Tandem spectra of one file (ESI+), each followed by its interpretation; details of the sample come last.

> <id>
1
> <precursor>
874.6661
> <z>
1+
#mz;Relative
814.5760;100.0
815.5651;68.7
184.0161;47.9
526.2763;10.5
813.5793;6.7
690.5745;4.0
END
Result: Ion formula probably C52H93NO7P+. A better scan would help confirm this. Much of the strong signal is not assigned to this ion. It comes off at 23.0 min.

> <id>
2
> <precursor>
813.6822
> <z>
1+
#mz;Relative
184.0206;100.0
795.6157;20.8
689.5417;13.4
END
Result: Ion formula probably C47H94N2O6P+. A better scan would help confirm this. Much of the strong signal is not assigned to this ion. It comes off at 23.0 min.

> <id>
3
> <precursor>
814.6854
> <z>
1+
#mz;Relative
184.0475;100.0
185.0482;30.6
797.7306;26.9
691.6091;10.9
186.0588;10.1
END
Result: Ion formula probably C47H94N2O6P+. What was isolated is the M+1 isotope of that ion. It comes off at 23.1 min.

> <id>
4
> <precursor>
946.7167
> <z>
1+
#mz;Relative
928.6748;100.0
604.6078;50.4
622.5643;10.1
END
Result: Ion formula probably C52H100NO13+. Much of the strong signal is not assigned to this ion. It comes off at 23.1 min.

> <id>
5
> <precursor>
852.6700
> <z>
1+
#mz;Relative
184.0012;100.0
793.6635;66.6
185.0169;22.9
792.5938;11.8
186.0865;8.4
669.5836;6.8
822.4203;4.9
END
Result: Ion formula probably C50H93NO7P+. What was isolated is the M+2 isotope of that ion. It comes off at 23.1 min.

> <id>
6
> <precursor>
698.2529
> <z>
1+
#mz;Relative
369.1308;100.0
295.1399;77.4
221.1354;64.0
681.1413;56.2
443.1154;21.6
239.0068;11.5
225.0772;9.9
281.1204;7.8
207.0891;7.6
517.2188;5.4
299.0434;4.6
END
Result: Reads as siloxane background ion. A better scan would help confirm this. Estimated probability 0.93. It comes off at 23.2 min.

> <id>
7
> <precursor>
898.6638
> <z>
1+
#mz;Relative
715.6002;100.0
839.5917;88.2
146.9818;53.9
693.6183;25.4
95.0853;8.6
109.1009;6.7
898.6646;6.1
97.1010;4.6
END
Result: Tentatively the lipid PC O-44:6 (C52H94NO7P, [M+Na]+). Estimated probability 0.67. It comes off at 23.2 min.
Fragment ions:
- m/z 95.0853 C7H11+
- m/z 97.1010 C7H13+
- m/z 109.1009 C8H13+
- m/z 146.9818 C2H5NaO4P+
- m/z 693.6183 C47H81O3+
- m/z 839.5917 C49H85NaO7P+
- m/z 898.6646 C52H94NNaO7P+ (precursor)

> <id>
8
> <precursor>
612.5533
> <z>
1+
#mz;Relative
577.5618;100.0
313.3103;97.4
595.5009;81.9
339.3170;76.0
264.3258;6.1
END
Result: Ion formula probably C37H74NO5+. Much of the strong signal is not assigned to this ion. It comes off at 23.4 min.

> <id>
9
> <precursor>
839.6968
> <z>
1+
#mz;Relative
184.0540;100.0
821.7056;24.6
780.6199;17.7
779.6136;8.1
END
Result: Ion formula probably C49H96N2O6P+. A better scan would help confirm this. It comes off at 23.4 min.

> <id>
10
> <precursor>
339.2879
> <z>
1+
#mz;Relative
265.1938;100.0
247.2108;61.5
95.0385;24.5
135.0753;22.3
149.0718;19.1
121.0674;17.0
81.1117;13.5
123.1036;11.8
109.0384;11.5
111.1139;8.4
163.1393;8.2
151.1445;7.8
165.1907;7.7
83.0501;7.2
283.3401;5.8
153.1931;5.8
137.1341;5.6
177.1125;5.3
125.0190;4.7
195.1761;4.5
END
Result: Ion formula C21H39O3+; adduct and structure open. A better scan would help confirm this. Much of the strong signal is not assigned to this ion. It comes off at 23.4 min.

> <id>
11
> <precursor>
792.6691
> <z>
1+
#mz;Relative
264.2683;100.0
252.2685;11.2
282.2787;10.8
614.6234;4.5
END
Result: Probably HexCer 42:2;O2, C48H91NO8, as [M+H-H2O]+. Estimated probability 0.82. It comes off at 23.5 min.
Fragment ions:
- m/z 252.2685 C17H34N+
- m/z 264.2683 C18H34N+
- m/z 282.2787 C18H36NO+
- m/z 614.6234 C42H80NO+

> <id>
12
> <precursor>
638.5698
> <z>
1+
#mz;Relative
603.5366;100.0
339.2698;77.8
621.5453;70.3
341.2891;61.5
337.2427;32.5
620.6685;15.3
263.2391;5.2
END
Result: Ion C39H76NO5+, likely [M+NH4]+ of C39H72O5; structure open. It comes off at 23.5 min.

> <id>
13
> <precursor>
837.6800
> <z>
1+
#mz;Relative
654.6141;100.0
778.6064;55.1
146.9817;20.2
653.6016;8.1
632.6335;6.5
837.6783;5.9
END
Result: Probably SM 42:1;O2, C47H95N2O6P, as [M+Na]+. Estimated probability 0.87. It comes off at 23.7 min.
Fragment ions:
- m/z 146.9817 C2H5NaO4P+
- m/z 654.6141 C42H81NNaO2+
- m/z 778.6064 C44H86NNaO6P+
- m/z 837.6783 C47H95N2NaO6P+ (precursor)

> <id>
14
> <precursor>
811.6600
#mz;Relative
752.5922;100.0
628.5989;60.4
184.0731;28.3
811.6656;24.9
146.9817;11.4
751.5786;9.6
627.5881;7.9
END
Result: Probably SM 40:0;O2, C45H93N2O6P, as [M+Na]+. Estimated probability 0.77. It comes off at 23.7 min.
Fragment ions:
- m/z 146.9817 C2H5NaO4P+
- m/z 628.5989 C40H79NNaO2+
- m/z 752.5922 C42H84NNaO6P+
- m/z 811.6656 C45H93N2NaO6P+ (precursor)

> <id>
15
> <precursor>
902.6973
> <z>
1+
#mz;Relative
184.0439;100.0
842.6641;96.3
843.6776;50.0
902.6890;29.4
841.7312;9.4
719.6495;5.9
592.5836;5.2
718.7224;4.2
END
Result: Ion formula probably C54H97NO7P+. A better scan would help confirm this. It comes off at 23.7 min.

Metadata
Species: Homo sapiens
MS platform: LTQ Velos ETD
Clinical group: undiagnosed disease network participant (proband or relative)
Material: blood plasma
Method: LC-MS/MS lipidomics, positive mode
Study: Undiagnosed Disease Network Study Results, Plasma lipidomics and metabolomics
